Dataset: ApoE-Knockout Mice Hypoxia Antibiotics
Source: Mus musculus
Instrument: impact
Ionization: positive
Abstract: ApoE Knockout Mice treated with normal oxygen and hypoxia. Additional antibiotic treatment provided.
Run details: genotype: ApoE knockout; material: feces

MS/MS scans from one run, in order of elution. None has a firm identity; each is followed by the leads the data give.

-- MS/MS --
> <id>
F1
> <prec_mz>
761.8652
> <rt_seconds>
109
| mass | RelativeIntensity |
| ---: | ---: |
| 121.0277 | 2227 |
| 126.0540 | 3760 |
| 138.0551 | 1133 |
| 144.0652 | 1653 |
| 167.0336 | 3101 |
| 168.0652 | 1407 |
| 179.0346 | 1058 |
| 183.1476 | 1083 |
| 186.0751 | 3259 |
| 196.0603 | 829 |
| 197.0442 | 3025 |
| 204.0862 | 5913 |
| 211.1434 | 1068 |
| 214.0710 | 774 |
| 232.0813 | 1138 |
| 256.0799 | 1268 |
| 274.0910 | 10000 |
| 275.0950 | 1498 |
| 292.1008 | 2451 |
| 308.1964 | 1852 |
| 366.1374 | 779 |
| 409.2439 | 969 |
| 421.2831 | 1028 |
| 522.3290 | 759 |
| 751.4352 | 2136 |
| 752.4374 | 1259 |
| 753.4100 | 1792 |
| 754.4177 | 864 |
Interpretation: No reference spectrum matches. Formula: undetermined. Fragments with one fitting formula: 144.0652 C6H10NO3+, 138.0551 C7H8NO2+.

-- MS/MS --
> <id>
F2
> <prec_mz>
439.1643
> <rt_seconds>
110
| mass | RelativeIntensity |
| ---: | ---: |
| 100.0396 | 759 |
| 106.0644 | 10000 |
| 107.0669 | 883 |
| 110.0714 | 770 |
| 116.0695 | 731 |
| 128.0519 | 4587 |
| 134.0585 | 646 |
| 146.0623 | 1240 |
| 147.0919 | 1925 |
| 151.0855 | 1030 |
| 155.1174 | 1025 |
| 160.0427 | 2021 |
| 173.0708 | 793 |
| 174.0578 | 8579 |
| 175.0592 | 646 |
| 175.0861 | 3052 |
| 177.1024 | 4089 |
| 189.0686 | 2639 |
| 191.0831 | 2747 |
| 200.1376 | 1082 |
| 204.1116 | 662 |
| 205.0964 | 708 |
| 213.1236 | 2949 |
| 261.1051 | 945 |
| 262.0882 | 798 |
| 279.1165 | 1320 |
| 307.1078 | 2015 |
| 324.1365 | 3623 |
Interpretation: C19H27N4O6S+; most likely C19H26N4O6S as [M+H]+. No structure assigned. This scan alone may not settle the call.
Assigned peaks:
  324.1365 C15H22N3O3S+
  279.1165 C14H19N2O2S+
  262.0882 C14H16NO2S+
  261.1051 C14H17N2OS+
  213.1236 C10H17N2O3+
  205.0964 C11H13N2O2+
  204.1116 C11H14N3O+
  200.1376 C9H18N3O2+
  191.0831 C7H15N2O2S+
  177.1024 C10H13N2O+
  175.0861 C10H11N2O+
  174.0578 C7H12NO2S+
  173.0708 C10H9N2O+
  160.0427 C6H10NO2S+
  155.1174 C8H15N2O+
  151.0855 C8H11N2O+
  147.0919 C9H11N2+
  146.0623 C6H12NOS+
  128.0519 C6H10NS+
  116.0695 C5H10NO2+
  110.0714 C5H8N3+
  106.0644 C7H8N+
  100.0396 C4H6NO2+

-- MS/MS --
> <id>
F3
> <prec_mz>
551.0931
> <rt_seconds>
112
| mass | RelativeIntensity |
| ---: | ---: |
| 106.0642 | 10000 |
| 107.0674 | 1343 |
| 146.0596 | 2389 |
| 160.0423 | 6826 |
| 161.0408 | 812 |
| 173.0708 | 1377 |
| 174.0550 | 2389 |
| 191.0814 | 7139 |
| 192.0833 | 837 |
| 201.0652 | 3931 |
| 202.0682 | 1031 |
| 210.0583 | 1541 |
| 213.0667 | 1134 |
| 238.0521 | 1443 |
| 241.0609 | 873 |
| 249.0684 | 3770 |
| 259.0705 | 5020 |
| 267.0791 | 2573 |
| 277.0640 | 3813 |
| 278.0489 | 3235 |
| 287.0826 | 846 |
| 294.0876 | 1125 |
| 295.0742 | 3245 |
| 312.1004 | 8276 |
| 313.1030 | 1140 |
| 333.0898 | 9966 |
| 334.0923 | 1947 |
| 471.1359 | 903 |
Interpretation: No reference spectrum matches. Formula: undetermined. Fragments with one fitting formula: 106.0642 C7H8N+.

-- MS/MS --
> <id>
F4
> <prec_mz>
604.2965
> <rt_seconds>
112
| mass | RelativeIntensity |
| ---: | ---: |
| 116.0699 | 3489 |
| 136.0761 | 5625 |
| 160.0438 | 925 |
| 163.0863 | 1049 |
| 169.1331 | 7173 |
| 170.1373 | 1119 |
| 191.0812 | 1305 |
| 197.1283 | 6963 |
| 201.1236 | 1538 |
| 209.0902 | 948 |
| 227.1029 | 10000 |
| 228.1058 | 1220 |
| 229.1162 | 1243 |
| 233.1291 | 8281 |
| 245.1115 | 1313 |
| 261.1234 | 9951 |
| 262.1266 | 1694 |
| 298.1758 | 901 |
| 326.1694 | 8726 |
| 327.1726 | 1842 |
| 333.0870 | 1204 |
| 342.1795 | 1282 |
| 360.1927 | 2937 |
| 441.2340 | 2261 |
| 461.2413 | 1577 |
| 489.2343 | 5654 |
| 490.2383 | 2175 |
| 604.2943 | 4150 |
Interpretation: Likely beta-casochemotide-1, CC(C)C(NC(=O)C1CCCN1C(=O)C(N)Cc1ccc(O)cc1)C(=O)NC(CCC(=O)O)C(=O)N1CCCC1C(=O)O or a close isomer (C29H41N5O9, [M+H]+).
Ranked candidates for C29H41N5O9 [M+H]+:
  beta-casochemotide-1, CC(C)C(NC(=O)C1CCCN1C(=O)C(N)Cc1ccc(O)cc1)C(=O)NC(CCC(=O)O)C(=O)N1CCCC1C(=O)O, p=0.73
  none of these, p=0.27
Assigned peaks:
  604.2943 precursor
  489.2343 C24H33N4O7+
  461.2413 C28H33N2O4+
  441.2340 C20H33N4O7+
  342.1795 C19H24N3O3+
  326.1694 C15H24N3O5+
  298.1758 C14H24N3O4+
  261.1234 C14H17N2O3+
  245.1115 C10H17N2O5+
  233.1291 C13H17N2O2+
  227.1029 C10H15N2O4+
  201.1236 C9H17N2O3+
  197.1283 C10H17N2O2+
  191.0812 C10H11N2O2+
  169.1331 C9H17N2O+
  163.0863 C9H11N2O+
  136.0761 C8H10NO+
  116.0699 C5H10NO2+

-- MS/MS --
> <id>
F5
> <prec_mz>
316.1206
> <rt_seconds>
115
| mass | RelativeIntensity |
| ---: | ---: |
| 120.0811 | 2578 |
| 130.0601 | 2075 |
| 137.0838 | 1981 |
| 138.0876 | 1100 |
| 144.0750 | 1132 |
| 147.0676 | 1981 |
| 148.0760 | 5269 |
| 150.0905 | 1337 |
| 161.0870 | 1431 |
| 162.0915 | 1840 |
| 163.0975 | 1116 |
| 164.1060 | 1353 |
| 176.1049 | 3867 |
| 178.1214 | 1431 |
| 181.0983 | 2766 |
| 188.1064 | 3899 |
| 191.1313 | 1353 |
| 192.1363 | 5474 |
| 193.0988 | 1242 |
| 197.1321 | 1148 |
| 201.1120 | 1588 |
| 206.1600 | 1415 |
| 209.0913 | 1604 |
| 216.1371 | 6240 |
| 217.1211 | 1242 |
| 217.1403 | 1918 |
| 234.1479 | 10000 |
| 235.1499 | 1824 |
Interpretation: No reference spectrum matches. Formula: undetermined. Fragments with one fitting formula: 120.0811 C8H10N+.

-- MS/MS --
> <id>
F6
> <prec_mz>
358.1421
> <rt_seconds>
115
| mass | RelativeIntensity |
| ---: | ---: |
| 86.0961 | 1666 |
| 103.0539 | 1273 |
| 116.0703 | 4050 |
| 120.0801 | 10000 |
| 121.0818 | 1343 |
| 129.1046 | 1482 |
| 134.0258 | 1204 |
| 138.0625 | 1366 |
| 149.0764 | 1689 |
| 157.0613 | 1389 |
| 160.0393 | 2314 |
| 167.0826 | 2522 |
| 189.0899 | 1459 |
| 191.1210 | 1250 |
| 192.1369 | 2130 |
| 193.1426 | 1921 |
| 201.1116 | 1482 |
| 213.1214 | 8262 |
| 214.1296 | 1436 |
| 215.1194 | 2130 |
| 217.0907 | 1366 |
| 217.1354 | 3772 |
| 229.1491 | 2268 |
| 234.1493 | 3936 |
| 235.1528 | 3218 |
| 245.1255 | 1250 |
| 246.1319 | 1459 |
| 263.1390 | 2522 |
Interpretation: C15H24N3O5S+; most likely C15H23N3O5S as [M+H]+. No structure assigned. This scan alone may not settle the call.
Ranked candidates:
  CSCCC(NC(=O)C1CCC(=O)N1)C(=O)N1CCCC1C(=O)O as [M+H]+ (in silico), p=0.14
  Glu-Met-Pro, CSCCC(NC(=O)C(N)CCC(=O)O)C(=O)N1CCCC1C(=O)O as [M+H-H2O]+, p=0.03
  none of these, p=0.83
Assigned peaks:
  263.1390 C14H19N2O3+
  246.1319 C11H20NO5+
  234.1493 C14H20NO2+
  217.1354 C10H21N2OS+
  217.0907 C13H15NS+•
  215.1194 C10H19N2OS+
  213.1214 C10H17N2O3+
  201.1116 C10H17O4+
  193.1426 C9H21O4+
  192.1369 C12H18NO+
  191.1210 C8H19N2OS+
  189.0899 C12H13O2+
  160.0393 C9H6NO2+
  134.0258 C4H8NO2S+
  120.0801 C8H10N+
  116.0703 C5H10NO2+
  103.0539 C8H7+
  86.0961 C5H12N+

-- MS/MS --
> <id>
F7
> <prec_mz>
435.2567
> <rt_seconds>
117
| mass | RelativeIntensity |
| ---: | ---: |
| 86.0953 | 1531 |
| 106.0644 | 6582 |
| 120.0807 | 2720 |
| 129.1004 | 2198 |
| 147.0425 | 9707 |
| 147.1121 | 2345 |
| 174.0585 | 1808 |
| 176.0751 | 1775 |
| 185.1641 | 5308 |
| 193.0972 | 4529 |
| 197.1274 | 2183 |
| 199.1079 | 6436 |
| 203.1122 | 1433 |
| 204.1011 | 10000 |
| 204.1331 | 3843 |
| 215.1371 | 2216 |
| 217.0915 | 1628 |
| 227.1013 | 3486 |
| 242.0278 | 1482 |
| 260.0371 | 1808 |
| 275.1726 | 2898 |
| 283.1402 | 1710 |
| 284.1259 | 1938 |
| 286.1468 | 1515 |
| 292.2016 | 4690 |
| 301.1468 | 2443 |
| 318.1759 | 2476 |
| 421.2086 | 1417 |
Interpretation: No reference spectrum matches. Formula: undetermined. Fragments with one fitting formula: 147.1121 C6H15N2O2+, 120.0807 C8H10N+, 106.0644 C7H8N+, 86.0953 C5H12N+.

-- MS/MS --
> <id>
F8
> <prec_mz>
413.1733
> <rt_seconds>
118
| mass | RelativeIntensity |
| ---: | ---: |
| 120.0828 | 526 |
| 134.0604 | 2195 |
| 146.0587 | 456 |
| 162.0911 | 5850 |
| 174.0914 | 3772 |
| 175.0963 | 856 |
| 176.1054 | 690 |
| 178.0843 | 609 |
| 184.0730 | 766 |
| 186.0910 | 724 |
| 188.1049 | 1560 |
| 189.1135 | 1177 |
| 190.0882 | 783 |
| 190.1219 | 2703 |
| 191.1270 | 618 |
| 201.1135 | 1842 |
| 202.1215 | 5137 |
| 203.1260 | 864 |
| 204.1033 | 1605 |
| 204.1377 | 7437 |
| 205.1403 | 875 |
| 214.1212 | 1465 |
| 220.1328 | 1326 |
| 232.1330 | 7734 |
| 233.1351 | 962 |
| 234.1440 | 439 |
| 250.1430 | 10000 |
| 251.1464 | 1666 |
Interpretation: Ion formula probably C19H29N2O6S+. This scan alone may not settle the call.
Assigned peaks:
  250.1430 C14H20NO3+
  232.1330 C14H18NO2+
  220.1328 C13H18NO2+
  214.1212 C14H16NO+
  204.1377 C13H18NO+
  202.1215 C13H16NO+
  201.1135 C13H15NO+•
  190.1219 C12H16NO+
  190.0882 C8H16NO2S+
  189.1135 C12H15NO+•
  186.0910 C12H12NO+
  176.1054 C11H14NO+
  174.0914 C11H12NO+
  162.0911 C10H12NO+
  146.0587 C9H8NO+
  134.0604 C8H8NO+
  120.0828 C5H14NS+

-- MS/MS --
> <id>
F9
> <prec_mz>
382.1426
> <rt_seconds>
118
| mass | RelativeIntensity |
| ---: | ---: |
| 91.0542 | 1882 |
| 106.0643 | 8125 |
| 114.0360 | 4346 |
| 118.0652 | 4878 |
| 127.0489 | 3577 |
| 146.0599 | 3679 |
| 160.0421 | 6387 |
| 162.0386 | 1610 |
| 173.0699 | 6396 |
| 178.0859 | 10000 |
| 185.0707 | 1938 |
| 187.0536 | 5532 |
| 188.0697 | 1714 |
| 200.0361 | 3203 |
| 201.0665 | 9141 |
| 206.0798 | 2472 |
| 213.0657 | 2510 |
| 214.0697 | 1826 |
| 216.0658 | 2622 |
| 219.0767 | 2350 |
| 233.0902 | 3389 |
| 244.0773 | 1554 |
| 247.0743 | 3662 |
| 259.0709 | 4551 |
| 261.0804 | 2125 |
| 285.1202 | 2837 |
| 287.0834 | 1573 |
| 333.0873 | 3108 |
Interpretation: C17H24N3O5S+; most likely C17H23N3O5S as [M+H]+. No structure assigned. This scan alone may not settle the call.
Ranked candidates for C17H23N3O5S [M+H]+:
  COC(=O)C(NC(=O)C(N)c1ccccc1)C1NC(C(=O)O)C(C)(C)S1 (in silico), p=0.07
  CC1(C)SC(CC(NC(=O)C(N)c2ccccc2)C(=O)O)NC1C(=O)O, p=0.03
  none of these, p=0.90
Assigned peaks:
  333.0873 C16H17N2O4S+
  287.0834 C15H15N2O2S+
  261.0804 C14H15NO2S+•
  259.0709 C13H11N2O4+
  247.0743 C9H15N2O4S+
  244.0773 C14H14NOS+
  233.0902 C12H13N2O3+
  219.0767 C11H11N2O3+
  216.0658 C12H10NO3+
  214.0697 C9H12NO5+
  213.0657 C12H9N2O2+
  206.0798 C11H12NO3+
  188.0697 C11H10NO2+
  185.0707 C11H9N2O+
  178.0859 C10H12NO2+
  173.0699 C10H9N2O+
  162.0386 C5H8NO5+
  160.0421 C6H10NO2S+
  146.0599 C9H8NO+
  127.0489 C5H7N2O2+
  118.0652 C8H8N+
  114.0360 C5H8NS+
  106.0643 C7H8N+
  91.0542 C7H7+

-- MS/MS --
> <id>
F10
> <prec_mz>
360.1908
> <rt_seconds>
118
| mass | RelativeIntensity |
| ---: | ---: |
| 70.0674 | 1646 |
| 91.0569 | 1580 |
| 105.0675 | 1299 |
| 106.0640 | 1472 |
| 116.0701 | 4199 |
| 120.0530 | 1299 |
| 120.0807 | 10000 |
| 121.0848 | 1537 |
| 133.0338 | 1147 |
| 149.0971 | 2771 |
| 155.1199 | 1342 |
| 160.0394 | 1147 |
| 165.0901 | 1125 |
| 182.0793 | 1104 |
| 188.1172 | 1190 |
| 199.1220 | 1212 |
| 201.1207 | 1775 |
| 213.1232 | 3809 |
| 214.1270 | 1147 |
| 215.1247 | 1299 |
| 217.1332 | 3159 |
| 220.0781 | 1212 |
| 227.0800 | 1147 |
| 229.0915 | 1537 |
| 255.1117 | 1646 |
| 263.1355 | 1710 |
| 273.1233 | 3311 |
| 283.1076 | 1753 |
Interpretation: Ion formula probably C19H26N3O4+.
Ranked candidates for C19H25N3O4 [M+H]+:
  Phe-Pro-Pro, NC(Cc1ccccc1)C(=O)N1CCCC1C(=O)N1CCCC1C(=O)O, p=0.40
  Pro-Phe-Pro, O=C(NC(Cc1ccccc1)C(=O)N1CCCC1C(=O)O)C1CCCN1, p=0.04
  none of these, p=0.56
Assigned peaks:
  283.1076 C16H15N2O3+
  273.1233 C15H17N2O3+
  255.1117 C15H15N2O2+
  227.0800 C13H11N2O2+
  217.1332 C13H17N2O+
  213.1232 C10H17N2O3+
  199.1220 C13H15N2+
  188.1172 C11H14N3+
  165.0901 C10H13O2+
  160.0394 C9H6NO2+
  120.0807 C8H10N+
  116.0701 C5H10NO2+
  106.0640 C7H8N+

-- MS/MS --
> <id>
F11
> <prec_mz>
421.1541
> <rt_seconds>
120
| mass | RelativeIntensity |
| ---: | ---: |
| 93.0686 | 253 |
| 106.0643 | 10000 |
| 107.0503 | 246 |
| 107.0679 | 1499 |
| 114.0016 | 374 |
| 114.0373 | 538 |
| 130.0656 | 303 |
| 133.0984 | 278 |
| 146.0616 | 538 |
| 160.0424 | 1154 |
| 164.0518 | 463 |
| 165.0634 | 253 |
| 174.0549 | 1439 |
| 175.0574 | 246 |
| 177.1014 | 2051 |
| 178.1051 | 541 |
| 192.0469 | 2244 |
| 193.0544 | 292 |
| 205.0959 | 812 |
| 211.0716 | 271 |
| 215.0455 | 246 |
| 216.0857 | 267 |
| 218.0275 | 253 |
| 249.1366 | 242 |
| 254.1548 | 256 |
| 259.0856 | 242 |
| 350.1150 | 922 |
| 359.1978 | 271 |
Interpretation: Tentatively CC(N)C(=O)NC(C(=O)NC1C(=O)N2C1SC(C)(C)C2C(=O)O)c1ccccc1 or a related isomer (C19H24N4O5S, [M+H]+). Likely class: Peptidomimetics.
Ranked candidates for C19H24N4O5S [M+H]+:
  CC(N)C(=O)NC(C(=O)NC1C(=O)N2C1SC(C)(C)C2C(=O)O)c1ccccc1, p=0.61
  none of these, p=0.39
Assigned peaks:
  350.1150 C16H20N3O4S+
  205.0959 C11H13N2O2+
  192.0469 C10H10NOS+
  177.1014 C10H13N2O+
  174.0549 C10H8NO2+
  164.0518 C9H10NS+
  160.0424 C6H10NO2S+
  114.0373 C5H8NS+
  106.0643 C7H8N+

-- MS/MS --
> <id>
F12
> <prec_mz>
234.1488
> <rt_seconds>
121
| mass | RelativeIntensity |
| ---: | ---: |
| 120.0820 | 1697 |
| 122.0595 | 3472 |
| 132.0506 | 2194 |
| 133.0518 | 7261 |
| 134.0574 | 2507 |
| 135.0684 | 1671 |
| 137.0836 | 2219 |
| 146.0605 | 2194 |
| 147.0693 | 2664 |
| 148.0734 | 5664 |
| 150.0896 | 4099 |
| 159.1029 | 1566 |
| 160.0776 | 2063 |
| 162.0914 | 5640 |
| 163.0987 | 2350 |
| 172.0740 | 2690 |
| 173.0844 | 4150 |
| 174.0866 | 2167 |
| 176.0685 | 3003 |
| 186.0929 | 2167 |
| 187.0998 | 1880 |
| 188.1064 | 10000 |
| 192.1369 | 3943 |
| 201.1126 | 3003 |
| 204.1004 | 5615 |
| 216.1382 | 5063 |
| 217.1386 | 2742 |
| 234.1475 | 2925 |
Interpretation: Ion formula C14H20NO2+; adduct and structure open.

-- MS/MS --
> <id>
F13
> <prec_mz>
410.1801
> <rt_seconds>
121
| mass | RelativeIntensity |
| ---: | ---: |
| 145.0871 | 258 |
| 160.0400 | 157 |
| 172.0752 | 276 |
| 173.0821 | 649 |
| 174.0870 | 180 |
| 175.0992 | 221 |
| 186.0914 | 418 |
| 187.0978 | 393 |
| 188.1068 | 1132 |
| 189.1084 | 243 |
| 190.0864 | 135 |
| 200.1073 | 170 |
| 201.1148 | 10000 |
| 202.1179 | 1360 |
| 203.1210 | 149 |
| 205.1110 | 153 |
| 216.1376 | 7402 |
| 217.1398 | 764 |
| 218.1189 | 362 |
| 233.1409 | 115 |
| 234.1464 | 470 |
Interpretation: Ion formula probably C20H28NO8+. This scan alone may not settle the call.
Assigned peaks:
  216.1376 C14H18NO+
  201.1148 C13H15NO+•
  188.1068 C12H14NO+
  186.0914 C12H12NO+

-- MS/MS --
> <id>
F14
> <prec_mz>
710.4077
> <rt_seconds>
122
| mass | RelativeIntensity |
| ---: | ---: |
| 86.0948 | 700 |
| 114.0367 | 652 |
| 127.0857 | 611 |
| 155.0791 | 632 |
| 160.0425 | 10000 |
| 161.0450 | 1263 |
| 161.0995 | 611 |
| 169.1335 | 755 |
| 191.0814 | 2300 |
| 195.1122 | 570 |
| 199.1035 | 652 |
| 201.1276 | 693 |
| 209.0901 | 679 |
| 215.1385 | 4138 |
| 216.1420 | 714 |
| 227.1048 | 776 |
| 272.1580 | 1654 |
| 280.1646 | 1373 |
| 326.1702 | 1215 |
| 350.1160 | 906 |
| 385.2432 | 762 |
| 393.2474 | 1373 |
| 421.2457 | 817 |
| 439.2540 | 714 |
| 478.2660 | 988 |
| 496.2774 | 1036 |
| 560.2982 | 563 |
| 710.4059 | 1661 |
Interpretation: C33H56N7O10+; most likely C33H55N7O10 as [M+H]+. No structure assigned.
Ranked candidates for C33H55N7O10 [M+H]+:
  CC(C)CC(NC(=O)C(NC(=O)C1CCCN1C(=O)C(N)CCC(=O)O)C(C)C)C(=O)NCC(=O)N1CCCC1C(=O)NC(C(=O)O)C(C)C, p=0.48
  none of these, p=0.52
Assigned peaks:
  710.4059 precursor
  496.2774 C23H38N5O7+
  350.1160 C24H16NO2+
  280.1646 C14H22N3O3+
  215.1385 C10H19N2O3+
  201.1276 C14H17O+
  199.1035 C4H15N4O5+
  195.1122 C10H15N2O2+
  191.0814 C10H11N2O2+
  169.1335 C9H17N2O+
  127.0857 C6H11N2O+

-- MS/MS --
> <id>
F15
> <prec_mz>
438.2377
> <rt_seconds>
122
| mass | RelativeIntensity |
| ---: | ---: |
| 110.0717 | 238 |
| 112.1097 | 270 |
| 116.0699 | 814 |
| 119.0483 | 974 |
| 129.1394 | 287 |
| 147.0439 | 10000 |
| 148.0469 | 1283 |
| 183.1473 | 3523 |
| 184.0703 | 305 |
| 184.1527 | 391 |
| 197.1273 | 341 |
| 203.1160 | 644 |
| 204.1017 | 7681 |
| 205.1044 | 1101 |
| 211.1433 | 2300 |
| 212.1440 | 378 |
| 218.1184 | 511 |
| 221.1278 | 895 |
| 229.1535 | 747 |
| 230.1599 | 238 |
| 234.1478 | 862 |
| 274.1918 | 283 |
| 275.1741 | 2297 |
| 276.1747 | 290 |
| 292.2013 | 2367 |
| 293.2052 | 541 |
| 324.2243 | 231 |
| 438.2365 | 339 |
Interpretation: Likely Dicoumaroyl Spermidine, O=C(C=Cc1ccc(O)cc1)NCCCCNCCCNC(=O)C=Cc1ccc(O)cc1 or a close isomer (C25H31N3O4, [M+H]+).
Ranked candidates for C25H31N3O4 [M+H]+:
  Dicoumaroyl Spermidine, O=C(C=Cc1ccc(O)cc1)NCCCCNCCCNC(=O)C=Cc1ccc(O)cc1, p=0.41
  O=C1CC(c2ccc(O)cc2)NCCCN(C(=O)C=Cc2ccc(O)cc2)CCCCN1, p=0.21
  none of these, p=0.38
Assigned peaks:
  438.2365 precursor
  292.2013 C16H26N3O2+
  275.1741 C16H23N2O2+
  234.1478 C14H20NO2+
  229.1535 C11H21N2O3+
  221.1278 C12H17N2O2+
  211.1433 C11H19N2O2+
  204.1017 C12H14NO2+
  203.1160 C12H15N2O+
  147.0439 C9H7O2+
  119.0483 C8H7O+
  116.0699 C5H10NO2+

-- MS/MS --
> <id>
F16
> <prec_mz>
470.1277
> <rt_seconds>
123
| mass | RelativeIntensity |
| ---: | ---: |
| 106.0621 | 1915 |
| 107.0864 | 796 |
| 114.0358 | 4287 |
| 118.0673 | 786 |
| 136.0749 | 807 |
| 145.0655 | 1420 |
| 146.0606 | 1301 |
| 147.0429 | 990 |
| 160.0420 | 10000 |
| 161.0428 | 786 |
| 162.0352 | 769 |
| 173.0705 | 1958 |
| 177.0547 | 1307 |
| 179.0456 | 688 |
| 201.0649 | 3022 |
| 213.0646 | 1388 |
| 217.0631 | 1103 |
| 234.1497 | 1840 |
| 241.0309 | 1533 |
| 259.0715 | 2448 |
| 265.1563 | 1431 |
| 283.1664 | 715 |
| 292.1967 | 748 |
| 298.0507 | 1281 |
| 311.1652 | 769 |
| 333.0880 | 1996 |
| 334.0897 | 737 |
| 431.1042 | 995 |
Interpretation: Reads as calcium adduct ion (CaC15H27N4O9Na+).

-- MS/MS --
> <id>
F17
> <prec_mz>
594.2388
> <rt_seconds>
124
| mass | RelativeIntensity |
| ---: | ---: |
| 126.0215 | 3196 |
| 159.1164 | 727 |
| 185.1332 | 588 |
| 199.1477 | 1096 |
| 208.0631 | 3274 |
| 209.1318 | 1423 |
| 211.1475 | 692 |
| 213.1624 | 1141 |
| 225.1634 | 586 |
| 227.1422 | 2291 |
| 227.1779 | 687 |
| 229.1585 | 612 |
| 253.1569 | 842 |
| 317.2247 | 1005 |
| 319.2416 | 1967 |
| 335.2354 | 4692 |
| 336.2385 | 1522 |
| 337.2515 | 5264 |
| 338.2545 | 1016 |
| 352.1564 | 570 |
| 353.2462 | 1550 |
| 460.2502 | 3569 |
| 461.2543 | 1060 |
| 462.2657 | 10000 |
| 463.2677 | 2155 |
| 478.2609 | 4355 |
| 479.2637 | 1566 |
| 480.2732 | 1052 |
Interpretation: Ion formula probably C26H44NO10S2+.
Ranked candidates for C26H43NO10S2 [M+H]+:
  CC(CCC(=O)NCCS(=O)(=O)O)C1CCC2C3C(O)C=C4CC(OS(=O)(=O)O)CCC4(C)C3CC(O)C12C, p=0.30
  none of these, p=0.70
Assigned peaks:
  478.2609 C22H40NO10+
  462.2657 C22H40NO9+
  460.2502 C22H38NO9+
  353.2462 C24H33O2+
  352.1564 C18H26NO4S+
  337.2515 C24H33O+
  335.2354 C24H31O+
  319.2416 C24H31+
  317.2247 C24H29+
  253.1569 C18H21O+
  229.1585 C16H21O+
  227.1779 C17H23+
  227.1422 C16H19O+
  225.1634 C17H21+
  213.1624 C16H21+
  211.1475 C16H19+
  209.1318 C16H17+
  208.0631 C7H14NO4S+
  199.1477 C15H19+
  159.1164 C12H15+
  126.0215 C2H8NO3S+

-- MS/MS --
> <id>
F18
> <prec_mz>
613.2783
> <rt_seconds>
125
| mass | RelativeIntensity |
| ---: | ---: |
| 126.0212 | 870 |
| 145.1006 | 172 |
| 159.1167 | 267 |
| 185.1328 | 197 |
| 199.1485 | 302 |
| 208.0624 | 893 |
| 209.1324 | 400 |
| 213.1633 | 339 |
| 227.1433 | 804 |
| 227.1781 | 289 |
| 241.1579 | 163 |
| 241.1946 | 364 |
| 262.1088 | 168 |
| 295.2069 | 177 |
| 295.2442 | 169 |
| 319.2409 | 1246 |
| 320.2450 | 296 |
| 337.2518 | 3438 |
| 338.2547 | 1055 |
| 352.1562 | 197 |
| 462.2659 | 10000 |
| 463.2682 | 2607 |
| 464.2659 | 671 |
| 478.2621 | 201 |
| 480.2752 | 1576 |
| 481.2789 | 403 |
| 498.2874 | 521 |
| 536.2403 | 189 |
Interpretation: Tentatively 3-Sulfocholyltaurine, CC(CCC(=O)NCCS(=O)(=O)O)C1CCC2C3C(O)CC4CC(OS(=O)(=O)O)CCC4(C)C3CC(O)C12C or a related isomer (C26H45NO10S2, [M+NH4]+).
Ranked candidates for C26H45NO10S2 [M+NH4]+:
  3-Sulfocholyltaurine, CC(CCC(=O)NCCS(=O)(=O)O)C1CCC2C3C(O)CC4CC(OS(=O)(=O)O)CCC4(C)C3CC(O)C12C, p=0.28
  CC(CCC(=O)NCCS(=O)(=O)O)C1CCC2C3C(OS(=O)(=O)O)CC4CC(O)CCC4(C)C3CC(O)C12C, p=0.14
  CC(CCC(=O)NCCS(=O)(=O)O)C1CCC2C3C(O)CC4CC(O)CCC4(C)C3CC(OS(=O)(=O)O)C12C (in silico), p=0.03
  none of these, p=0.55
Assigned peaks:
  498.2874 C23H48NO6S2+
  464.2659 C22H42NO7S+
  462.2659 C22H40NO9+
  227.1433 C16H19O+
  126.0212 C2H8NO3S+

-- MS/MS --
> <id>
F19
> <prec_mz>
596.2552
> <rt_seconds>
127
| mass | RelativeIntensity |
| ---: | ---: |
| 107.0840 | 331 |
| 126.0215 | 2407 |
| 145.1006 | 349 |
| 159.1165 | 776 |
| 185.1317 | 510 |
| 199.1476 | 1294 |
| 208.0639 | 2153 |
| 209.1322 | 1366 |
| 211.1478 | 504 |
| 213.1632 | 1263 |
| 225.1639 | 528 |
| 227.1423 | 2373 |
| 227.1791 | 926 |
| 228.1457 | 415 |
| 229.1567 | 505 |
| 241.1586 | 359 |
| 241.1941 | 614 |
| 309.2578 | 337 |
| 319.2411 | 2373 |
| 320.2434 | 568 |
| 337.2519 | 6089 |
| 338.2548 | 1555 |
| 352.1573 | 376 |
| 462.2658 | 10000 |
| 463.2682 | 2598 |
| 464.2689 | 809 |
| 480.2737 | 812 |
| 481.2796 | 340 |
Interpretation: Tentatively 3-Sulfocholyltaurine, CC(CCC(=O)NCCS(=O)(=O)O)C1CCC2C3C(O)CC4CC(OS(=O)(=O)O)CCC4(C)C3CC(O)C12C or a related isomer (C26H45NO10S2, [M+H]+).
Ranked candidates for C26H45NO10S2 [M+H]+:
  3-Sulfocholyltaurine, CC(CCC(=O)NCCS(=O)(=O)O)C1CCC2C3C(O)CC4CC(OS(=O)(=O)O)CCC4(C)C3CC(O)C12C, p=0.40
  CC(CCC(=O)NCCS(=O)(=O)O)C1CCC2C3C(OS(=O)(=O)O)CC4CC(O)CCC4(C)C3CC(O)C12C, p=0.13
  CC(CCC(=O)NCCS(=O)(=O)O)C1CCC2C3C(OS(=O)(=O)O)C(O)C4CC(O)CCC4(C)C3CCC12C, p=0.06
  none of these, p=0.41
Assigned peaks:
  462.2658 C22H40NO9+
  337.2519 C24H33O+
  319.2411 C24H31+
  241.1941 C18H25+
  229.1567 C16H21O+
  227.1791 C17H23+
  227.1423 C16H19O+
  225.1639 C17H21+
  213.1632 C16H21+
  211.1478 C16H19+
  209.1322 C16H17+
  208.0639 C7H14NO4S+
  199.1476 C15H19+
  185.1317 C14H17+
  159.1165 C12H15+
  126.0215 C2H8NO3S+
